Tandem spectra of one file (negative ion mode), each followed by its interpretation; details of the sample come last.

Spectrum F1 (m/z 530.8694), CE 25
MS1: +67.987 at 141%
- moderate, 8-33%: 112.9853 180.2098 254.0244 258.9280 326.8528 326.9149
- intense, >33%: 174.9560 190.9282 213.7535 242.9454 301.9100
Likely inorganic or metal-containing ion. A better scan would help confirm this. Confidence 0.78. RT 5.2 min.

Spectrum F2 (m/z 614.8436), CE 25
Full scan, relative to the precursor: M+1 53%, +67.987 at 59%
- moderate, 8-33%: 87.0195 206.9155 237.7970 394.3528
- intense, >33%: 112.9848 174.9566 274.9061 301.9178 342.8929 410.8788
Likely inorganic or metal-containing ion. Confidence 0.80. RT 5.2 min.

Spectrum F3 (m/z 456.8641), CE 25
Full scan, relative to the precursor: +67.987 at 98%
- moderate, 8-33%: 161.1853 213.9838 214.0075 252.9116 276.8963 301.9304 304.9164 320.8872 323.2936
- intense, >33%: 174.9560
Likely inorganic or metal-containing ion. Confidence 0.80. RT 5.2 min.

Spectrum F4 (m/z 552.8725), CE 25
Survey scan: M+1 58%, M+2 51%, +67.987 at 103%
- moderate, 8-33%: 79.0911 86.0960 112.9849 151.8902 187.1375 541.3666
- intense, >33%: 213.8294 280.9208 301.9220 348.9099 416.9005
Likely inorganic or metal-containing ion. Confidence 0.65. RT 5.2 min.

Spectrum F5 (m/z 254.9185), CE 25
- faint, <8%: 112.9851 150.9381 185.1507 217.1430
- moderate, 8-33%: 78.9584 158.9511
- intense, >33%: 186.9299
Likely inorganic or metal-containing ion. Confidence 0.80. The spectrum may be mixed. RT 5.2 min.

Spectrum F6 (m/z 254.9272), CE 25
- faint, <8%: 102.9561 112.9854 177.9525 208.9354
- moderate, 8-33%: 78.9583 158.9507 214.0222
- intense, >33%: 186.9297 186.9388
Likely inorganic or metal-containing ion. Confidence 0.80. The spectrum may be mixed. RT 5.2 min.

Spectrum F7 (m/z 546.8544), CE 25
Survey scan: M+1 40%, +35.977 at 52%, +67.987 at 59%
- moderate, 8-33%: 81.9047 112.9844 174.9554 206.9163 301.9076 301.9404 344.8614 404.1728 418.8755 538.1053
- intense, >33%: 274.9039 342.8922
Likely inorganic or metal-containing ion. Confidence 0.65. RT 5.2 min.

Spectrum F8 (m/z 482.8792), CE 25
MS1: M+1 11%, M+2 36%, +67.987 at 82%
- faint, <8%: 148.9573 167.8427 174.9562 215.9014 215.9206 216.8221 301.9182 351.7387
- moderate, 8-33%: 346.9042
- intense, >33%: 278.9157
Likely inorganic or metal-containing ion. Confidence 0.80. RT 5.2 min.

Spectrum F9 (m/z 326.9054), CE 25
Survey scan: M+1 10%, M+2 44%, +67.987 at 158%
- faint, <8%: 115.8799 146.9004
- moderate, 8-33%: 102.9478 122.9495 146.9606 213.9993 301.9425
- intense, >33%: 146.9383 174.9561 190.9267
Likely inorganic or metal-containing ion. Confidence 0.80. RT 5.2 min.

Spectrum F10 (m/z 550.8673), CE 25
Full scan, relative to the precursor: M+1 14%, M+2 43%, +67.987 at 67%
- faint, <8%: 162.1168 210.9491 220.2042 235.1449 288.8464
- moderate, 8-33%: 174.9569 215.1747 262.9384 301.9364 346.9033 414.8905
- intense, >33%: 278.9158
Likely inorganic or metal-containing ion. Confidence 0.80. RT 5.2 min.

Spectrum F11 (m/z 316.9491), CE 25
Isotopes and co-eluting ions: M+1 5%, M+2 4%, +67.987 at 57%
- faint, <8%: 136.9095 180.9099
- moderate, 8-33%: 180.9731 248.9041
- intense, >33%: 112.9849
Likely inorganic or metal-containing ion. Confidence 0.80. RT 5.3 min.

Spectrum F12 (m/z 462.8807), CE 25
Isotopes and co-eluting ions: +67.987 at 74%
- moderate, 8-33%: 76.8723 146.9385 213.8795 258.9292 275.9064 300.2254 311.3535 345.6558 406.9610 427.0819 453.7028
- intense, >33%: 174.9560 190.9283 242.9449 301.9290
Likely inorganic or metal-containing ion. Confidence 0.80. RT 5.3 min.

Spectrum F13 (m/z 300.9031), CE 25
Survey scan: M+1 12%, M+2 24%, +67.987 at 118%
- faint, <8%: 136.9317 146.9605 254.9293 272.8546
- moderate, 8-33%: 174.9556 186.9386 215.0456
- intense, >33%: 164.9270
Likely inorganic or metal-containing ion. Confidence 0.80. RT 5.3 min.

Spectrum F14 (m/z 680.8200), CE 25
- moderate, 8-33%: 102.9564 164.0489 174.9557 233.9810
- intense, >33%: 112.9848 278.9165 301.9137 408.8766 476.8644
Likely inorganic or metal-containing ion. Confidence 0.80. RT 5.3 min.

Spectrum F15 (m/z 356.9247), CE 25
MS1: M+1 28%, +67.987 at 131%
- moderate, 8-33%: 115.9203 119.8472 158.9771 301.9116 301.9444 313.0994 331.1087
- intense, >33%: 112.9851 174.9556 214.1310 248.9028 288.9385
Likely inorganic or metal-containing ion. Confidence 0.80. RT 5.3 min.

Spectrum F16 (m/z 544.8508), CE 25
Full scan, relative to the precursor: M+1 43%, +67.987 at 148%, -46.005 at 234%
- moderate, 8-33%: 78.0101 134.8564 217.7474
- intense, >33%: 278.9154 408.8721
Likely inorganic or metal-containing ion. Confidence 0.65. RT 5.3 min.

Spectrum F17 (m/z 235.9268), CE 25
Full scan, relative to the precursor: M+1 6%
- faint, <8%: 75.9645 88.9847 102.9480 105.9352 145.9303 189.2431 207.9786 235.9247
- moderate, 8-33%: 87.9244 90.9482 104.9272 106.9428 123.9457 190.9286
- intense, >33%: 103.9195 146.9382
Likely inorganic or metal-containing ion. Confidence 0.80. RT 5.3 min.

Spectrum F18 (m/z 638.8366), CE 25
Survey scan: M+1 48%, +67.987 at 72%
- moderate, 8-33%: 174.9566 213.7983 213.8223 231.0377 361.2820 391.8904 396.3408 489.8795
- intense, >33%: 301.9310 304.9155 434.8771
Likely inorganic or metal-containing ion. Confidence 0.80. RT 5.4 min.

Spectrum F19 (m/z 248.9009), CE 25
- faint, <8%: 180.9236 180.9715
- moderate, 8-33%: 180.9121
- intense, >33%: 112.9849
Likely inorganic or metal-containing ion. Confidence 0.80. The spectrum may be mixed. RT 5.4 min.

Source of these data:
Species: Homo sapiens
Mass spectrometer: ABI Sciex 6600 TripleTOF
Material: Cultured cells
Strain: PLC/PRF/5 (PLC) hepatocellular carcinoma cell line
Genotype: wild type
Sample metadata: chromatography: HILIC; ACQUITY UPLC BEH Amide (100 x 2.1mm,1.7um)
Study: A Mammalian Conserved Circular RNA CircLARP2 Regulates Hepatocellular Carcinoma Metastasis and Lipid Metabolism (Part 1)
